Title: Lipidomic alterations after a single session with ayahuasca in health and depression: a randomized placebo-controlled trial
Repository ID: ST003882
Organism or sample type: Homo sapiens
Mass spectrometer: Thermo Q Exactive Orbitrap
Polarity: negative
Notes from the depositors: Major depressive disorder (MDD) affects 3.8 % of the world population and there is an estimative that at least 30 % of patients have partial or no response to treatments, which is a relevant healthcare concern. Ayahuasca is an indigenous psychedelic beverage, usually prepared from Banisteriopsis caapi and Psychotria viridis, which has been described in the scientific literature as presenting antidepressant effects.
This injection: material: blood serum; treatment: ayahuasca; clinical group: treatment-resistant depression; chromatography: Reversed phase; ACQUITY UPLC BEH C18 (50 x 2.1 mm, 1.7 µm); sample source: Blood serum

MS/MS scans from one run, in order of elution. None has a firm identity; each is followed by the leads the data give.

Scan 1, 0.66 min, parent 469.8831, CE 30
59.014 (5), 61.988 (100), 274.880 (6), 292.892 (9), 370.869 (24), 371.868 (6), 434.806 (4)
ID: Reads as inorganic or metal-containing ion. Confidence 0.80.

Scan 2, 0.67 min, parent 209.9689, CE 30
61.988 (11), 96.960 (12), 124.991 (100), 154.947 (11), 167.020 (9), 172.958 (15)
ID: Reads as inorganic or metal-containing ion. A better scan would help confirm this. Confidence 0.78.

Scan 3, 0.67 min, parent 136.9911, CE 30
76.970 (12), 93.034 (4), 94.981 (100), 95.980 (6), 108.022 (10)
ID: Reads as inorganic or metal-containing ion. Confidence 0.80. The spectrum may be mixed.

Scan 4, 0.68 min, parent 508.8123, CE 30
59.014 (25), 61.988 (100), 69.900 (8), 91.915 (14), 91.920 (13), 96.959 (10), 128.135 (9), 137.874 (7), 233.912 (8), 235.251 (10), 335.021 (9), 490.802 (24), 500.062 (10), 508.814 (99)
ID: Reads as inorganic or metal-containing ion. A better scan would help confirm this. Confidence 0.78.

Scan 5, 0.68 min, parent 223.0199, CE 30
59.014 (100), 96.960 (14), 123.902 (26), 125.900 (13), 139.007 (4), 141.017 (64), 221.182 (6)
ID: Reads as salt cluster ion (C6H9O6Na2-). Confidence 0.97.

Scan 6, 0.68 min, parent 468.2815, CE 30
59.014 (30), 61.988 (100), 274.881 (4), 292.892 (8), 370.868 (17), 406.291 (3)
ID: Low-mass fragments fit 59.014 C2H3O2-. Ranked ion formulas (unconfirmed): C21H42NO10- 0.84. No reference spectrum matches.

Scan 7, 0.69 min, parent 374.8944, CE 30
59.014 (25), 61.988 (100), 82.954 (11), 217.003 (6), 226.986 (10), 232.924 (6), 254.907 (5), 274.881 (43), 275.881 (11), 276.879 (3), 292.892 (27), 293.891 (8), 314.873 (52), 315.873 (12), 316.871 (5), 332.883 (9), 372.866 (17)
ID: Reads as inorganic or metal-containing ion. Confidence 0.80.

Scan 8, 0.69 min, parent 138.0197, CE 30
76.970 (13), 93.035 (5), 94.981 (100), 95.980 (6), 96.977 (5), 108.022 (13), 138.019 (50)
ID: Ion formula C6H4NO3-; adduct and structure open. Much of the strong signal is not assigned to this ion.

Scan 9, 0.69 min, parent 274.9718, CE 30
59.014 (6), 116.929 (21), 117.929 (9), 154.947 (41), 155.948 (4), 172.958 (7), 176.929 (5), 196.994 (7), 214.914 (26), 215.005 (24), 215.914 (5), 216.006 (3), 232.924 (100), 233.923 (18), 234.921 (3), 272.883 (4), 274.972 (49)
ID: Reads as inorganic or metal-containing ion. Confidence 0.80.

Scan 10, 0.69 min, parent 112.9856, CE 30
68.996 (100) CF3- (loss of CO2), 112.986 (6) C2F3O2- precursor
ID: Tentatively Trifluoroacetic acid, O=C(O)C(F)(F)F (C2HF3O2, [M-H]-). Likely class: Carboxylic acids and derivatives. Confidence 0.69.
Chance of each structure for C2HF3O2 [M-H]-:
Trifluoroacetic acid, O=C(O)C(F)(F)F: 0.69
other: 0.31

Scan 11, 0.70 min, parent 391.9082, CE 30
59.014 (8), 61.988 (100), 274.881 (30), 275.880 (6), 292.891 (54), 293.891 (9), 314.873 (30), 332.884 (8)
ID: Reads as inorganic or metal-containing ion. Confidence 0.80.

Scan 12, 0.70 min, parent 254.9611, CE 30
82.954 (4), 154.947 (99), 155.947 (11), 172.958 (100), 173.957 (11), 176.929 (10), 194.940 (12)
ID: Reads as inorganic or metal-containing ion. Confidence 0.80. The spectrum may be mixed.

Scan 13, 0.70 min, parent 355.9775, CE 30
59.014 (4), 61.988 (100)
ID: Ranked ion formulas (unconfirmed): C13H11BrNO6- 0.14. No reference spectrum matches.

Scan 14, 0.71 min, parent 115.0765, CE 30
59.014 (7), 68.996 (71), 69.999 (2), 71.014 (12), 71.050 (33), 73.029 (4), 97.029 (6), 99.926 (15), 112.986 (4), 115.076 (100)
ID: Likely formula C6H12O2 ([M-H]-, ion C6H11O2-).

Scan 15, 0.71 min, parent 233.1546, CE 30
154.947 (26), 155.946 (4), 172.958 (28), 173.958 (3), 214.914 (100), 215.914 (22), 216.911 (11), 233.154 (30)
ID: Reads as inorganic or metal-containing ion. Confidence 0.80. The spectrum may be mixed.

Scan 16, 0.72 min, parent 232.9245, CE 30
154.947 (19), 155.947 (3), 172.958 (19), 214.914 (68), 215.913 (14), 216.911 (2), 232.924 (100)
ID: Reads as inorganic or metal-containing ion. Confidence 0.80.

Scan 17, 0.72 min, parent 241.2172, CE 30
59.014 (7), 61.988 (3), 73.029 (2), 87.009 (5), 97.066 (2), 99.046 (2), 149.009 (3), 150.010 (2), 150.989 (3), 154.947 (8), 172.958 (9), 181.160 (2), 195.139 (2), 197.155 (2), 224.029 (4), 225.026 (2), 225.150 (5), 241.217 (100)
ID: Tentative composition C15H29O2-.

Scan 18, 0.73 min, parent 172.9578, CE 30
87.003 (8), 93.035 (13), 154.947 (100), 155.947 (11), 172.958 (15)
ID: Losses from the precursor: H2O to 154.947. Ranked ion formulas (unconfirmed): C5H2ClN2OS- 0.29. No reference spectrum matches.

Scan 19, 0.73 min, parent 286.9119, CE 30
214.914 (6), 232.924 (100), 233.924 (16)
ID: Reads as inorganic or metal-containing ion. Confidence 0.80.

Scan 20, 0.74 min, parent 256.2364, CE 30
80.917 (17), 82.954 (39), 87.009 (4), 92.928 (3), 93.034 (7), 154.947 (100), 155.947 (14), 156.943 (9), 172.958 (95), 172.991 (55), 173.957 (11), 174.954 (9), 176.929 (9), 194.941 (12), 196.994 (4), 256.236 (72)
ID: Ion formula C16H31O2-; adduct and structure open. What was isolated is the M+1 isotope of that ion.

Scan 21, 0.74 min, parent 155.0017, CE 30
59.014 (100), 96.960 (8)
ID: Ranked ion formulas (unconfirmed): C3H7O5S- 0.87. If right, neutral C3H8O5S, [M-H]-. Assuming C3H7O5S-: fragments: 96.960 HO4S-, 59.014 C2H3O2-. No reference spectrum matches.

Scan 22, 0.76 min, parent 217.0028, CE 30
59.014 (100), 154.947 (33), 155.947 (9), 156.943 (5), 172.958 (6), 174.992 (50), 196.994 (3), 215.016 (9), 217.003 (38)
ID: Losses from the precursor: C2H2O to 174.992. Low-mass fragments fit 59.014 C2H3O2-. Formula: undetermined. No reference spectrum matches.

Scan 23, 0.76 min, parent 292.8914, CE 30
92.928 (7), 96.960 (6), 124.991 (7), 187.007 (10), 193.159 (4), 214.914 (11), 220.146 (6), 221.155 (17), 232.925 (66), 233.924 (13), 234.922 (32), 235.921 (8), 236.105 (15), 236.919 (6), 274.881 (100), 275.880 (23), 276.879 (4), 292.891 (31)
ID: Reads as inorganic or metal-containing ion. Confidence 0.80.

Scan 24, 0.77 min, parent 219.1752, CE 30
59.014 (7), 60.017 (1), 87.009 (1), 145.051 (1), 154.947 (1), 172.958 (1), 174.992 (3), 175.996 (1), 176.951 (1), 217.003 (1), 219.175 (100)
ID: Formula: undetermined. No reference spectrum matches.

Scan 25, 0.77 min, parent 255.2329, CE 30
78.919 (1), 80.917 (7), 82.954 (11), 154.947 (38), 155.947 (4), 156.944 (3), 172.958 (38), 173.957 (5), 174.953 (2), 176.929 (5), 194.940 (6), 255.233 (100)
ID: Likely formula C16H32O2 ([M-H]-, ion C16H31O2-).
